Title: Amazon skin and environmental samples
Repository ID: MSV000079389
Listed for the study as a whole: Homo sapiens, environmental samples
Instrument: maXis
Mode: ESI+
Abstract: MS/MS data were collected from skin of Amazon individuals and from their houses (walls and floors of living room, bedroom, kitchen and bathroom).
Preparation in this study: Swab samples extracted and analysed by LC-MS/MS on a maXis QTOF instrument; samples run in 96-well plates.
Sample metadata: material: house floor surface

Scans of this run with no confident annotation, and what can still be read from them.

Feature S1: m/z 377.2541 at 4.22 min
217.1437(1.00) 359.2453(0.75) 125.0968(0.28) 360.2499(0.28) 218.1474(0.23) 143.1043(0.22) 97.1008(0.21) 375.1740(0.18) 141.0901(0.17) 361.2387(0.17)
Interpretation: Tentative composition C19H37O7+.

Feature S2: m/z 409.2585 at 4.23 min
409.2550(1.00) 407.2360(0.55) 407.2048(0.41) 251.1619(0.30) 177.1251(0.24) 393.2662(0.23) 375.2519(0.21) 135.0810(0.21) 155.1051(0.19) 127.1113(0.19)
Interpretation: Fragments with one fitting formula: 135.0810 C9H11O+.

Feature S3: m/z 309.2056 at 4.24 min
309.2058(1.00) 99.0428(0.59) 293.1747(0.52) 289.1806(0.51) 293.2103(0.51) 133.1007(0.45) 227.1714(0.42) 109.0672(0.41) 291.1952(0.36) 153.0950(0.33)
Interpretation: Tentative composition C18H29O4+.

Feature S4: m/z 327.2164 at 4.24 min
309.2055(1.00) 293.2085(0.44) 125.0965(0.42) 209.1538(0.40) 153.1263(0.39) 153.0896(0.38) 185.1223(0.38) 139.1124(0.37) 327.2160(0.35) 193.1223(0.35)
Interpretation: Tentative composition C18H31O5+.

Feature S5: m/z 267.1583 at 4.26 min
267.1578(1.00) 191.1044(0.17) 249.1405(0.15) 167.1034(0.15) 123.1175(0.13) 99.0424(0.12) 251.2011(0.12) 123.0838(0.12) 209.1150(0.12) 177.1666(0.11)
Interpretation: Tentative composition C15H23O4+. A better scan would help confirm this.

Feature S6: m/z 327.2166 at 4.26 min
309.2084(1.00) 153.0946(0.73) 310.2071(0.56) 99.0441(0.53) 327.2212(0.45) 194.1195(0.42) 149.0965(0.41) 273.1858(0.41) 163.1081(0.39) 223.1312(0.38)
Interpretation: Tentative composition C18H31O5+.

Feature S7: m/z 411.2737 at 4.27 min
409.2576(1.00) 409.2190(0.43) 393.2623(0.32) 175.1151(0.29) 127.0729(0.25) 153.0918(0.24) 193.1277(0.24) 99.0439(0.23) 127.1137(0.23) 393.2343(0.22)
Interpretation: Tentative composition C23H39O6+. Much of the strong signal is not assigned to this ion.

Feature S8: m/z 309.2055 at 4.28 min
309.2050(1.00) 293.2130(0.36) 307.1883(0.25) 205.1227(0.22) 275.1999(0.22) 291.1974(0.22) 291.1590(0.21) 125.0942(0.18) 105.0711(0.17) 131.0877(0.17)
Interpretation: Tentative composition C18H29O4+.

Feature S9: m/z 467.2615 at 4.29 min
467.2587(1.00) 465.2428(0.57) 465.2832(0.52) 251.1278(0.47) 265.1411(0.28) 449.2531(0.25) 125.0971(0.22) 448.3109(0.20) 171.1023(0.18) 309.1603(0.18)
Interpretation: Fragments with one fitting formula: 171.1023 C9H15O3+, 125.0971 C8H13O+.

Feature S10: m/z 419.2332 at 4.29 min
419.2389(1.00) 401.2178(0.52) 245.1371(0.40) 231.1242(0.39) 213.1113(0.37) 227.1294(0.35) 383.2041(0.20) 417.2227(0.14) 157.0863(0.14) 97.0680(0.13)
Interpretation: Fragments with one fitting formula: 157.0863 C8H13O3+.

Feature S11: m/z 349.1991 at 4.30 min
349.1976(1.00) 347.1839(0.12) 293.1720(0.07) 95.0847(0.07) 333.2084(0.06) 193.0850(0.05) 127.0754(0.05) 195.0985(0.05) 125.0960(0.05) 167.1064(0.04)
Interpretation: Tentative composition C18H30NaO5+. A better scan would help confirm this.

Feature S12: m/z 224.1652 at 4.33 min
143.1064(1.00)[C8H15O2+ (C5H7N lost)] 224.1635(0.69)[precursor] 134.0961(0.42)[C9H12N+ (C4H10O2 lost)] 125.0962(0.25)[C8H13O+ (C5H9NO lost)] 207.1406(0.19) 107.0848(0.16)[C8H11+] 206.1534(0.14)[C13H20NO+ (H2O lost)] 109.0643(0.13)[C7H9O+] 149.0949(0.12) 109.1030(0.12)
Interpretation: Tentative composition C13H22NO2+. Estimated probability 0.86.

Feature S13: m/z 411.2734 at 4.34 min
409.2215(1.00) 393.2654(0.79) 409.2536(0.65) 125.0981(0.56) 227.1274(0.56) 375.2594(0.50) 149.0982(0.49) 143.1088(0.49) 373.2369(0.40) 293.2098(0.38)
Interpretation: Tentative composition C23H39O6+. A better scan would help confirm this. Much of the strong signal is not assigned to this ion.

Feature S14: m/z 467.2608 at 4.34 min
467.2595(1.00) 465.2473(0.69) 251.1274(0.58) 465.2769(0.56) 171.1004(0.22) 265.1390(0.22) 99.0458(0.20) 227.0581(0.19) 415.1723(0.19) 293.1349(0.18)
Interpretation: No confident match or formula.

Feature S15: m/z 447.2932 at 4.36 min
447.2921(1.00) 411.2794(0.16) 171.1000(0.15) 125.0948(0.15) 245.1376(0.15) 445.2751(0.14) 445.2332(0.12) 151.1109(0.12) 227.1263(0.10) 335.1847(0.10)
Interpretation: Tentative composition C21H44NaO8+. Another ion of the same compound would help confirm this.

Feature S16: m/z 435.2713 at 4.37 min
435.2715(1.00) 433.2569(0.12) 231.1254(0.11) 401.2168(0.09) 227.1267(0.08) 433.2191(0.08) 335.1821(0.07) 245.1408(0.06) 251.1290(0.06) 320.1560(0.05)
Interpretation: No annotation.

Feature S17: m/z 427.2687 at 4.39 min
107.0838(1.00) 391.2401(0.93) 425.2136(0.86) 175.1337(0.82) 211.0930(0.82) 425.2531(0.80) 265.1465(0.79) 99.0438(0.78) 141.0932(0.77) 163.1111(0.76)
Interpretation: Tentative composition C23H39O7+.

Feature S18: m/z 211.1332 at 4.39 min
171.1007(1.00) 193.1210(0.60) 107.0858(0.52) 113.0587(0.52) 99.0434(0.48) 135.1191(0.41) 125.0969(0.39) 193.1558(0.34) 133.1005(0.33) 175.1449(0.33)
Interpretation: Composition C12H19O3+; not identified further.

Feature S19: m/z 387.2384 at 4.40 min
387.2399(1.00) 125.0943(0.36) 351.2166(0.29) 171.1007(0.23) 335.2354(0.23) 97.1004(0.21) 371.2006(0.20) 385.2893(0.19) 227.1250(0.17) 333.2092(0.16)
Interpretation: Tentative composition C20H35O7+.

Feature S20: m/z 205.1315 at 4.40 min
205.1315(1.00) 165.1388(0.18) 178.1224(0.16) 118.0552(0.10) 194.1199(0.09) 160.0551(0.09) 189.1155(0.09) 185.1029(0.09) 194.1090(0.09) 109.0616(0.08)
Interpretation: Composition C10H18N2NaO+; not identified further. Another ion of the same compound would help confirm this.

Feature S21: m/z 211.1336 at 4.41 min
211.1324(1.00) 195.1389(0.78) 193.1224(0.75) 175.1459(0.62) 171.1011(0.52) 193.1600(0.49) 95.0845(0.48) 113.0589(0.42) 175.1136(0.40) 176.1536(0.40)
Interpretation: Composition C12H19O3+; not identified further.

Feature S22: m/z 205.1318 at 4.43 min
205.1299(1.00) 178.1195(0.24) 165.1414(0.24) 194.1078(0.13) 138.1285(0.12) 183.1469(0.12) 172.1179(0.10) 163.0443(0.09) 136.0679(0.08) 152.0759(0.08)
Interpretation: Tentative composition C10H18N2NaO+. Another ion of the same compound would help confirm this.

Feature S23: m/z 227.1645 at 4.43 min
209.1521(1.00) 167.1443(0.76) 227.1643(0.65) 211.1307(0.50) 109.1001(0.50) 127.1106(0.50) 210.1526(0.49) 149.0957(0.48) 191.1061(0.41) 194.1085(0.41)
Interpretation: Composition C13H23O3+; not identified further. A better scan would help confirm this.

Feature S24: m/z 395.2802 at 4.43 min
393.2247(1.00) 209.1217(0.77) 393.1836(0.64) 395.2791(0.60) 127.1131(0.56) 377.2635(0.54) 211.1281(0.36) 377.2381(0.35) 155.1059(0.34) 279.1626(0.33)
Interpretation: Tentative composition C23H39O5+. Much of the strong signal is not assigned to this ion.

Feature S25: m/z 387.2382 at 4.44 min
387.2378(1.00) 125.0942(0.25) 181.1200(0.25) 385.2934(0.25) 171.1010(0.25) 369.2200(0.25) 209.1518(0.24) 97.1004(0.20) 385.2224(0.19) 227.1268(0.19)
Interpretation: Tentative composition C20H35O7+. A better scan would help confirm this. Much of the strong signal is not assigned to this ion.

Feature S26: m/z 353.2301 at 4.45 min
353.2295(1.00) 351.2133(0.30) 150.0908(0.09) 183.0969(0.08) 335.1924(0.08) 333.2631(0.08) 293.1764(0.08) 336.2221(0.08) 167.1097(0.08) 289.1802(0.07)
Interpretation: Tentative composition C18H34NaO5+. Another ion of the same compound would help confirm this.

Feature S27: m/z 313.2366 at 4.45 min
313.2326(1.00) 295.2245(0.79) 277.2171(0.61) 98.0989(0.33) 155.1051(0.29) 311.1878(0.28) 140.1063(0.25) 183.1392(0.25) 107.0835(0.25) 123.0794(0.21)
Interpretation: Losses from the precursor: H2O to 295.2245.

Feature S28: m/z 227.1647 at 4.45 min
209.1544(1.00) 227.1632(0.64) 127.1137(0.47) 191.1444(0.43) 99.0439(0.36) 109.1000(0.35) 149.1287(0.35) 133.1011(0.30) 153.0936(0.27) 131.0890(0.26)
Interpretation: Composition C13H23O3+; not identified further. Much of the strong signal is not assigned to this ion.

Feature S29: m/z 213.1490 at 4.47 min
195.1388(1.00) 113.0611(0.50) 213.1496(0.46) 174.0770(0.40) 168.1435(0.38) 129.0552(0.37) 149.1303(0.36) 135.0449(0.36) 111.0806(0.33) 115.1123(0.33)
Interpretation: Composition C12H21O3+; not identified further. Much of the strong signal is not assigned to this ion.

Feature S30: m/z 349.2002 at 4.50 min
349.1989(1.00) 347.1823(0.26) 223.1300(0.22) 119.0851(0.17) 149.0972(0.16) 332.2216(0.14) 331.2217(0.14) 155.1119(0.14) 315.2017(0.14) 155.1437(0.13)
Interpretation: Tentative composition C20H29O5+.

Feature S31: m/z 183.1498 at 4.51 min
156.1383(1.00)[C9H18NO+ (HCN lost)] 183.1487(0.87)[precursor] 157.1435(0.19) 138.1279(0.11)[C9H16N+ (CH3NO lost)] 167.1071(0.06) 147.1172(0.06) 147.0505(0.06) 171.0683(0.05) 124.0856(0.05) 166.1376(0.05)
Interpretation: Likely formula C10H18N2O ([M+H]+, ion C10H19N2O+). Estimated probability 0.73.

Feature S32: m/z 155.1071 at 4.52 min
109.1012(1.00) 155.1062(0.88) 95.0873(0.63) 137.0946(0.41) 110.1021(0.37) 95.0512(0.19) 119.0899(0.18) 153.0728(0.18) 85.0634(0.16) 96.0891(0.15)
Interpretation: Composition C9H15O2+; not identified further. A better scan would help confirm this.

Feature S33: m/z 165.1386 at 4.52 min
138.1268(1.00)[C9H16N+ (HCN lost)] 111.1166(0.92)[C8H15+ (C2H2N2 lost)] 165.1377(0.59)[precursor] 96.0813(0.26)[C6H10N+ (C4H7N lost)] 82.0648(0.21)[C5H8N+ (C5H9N lost)] 91.0567(0.21) 121.1037(0.18) 140.9861(0.17) 147.1180(0.16) 124.0634(0.16)
Interpretation: Likely formula C10H16N2 ([M+H]+, ion C10H17N2+). A better scan would help confirm this. Estimated probability 0.85.
Structure candidates for C10H16N2 [M+H]+, most likely first: C1=C(C2=NCCCC2)CCCN1 8%; 1-azabicyclo[4.3.1]decane-8-carbonitrile, N#CC1CC2CCCCN(C1)C2 6%; decanedinitrile, N#CCCCCCCCCC#N 4%; something else 82%

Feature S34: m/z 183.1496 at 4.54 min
183.1499(1.00)[precursor] 156.1383(0.61)[C9H18NO+ (HCN lost)] 157.1417(0.07) 138.1275(0.05)[C9H16N+ (CH3NO lost)] 165.1387(0.04)[C10H17N2+ (H2O lost)] 165.0904(0.04) 155.1439(0.04) 142.0669(0.03) 95.0841(0.03) 151.9826(0.03)
Interpretation: Likely formula C10H18N2O ([M+H]+, ion C10H19N2O+). Estimated probability 0.85.
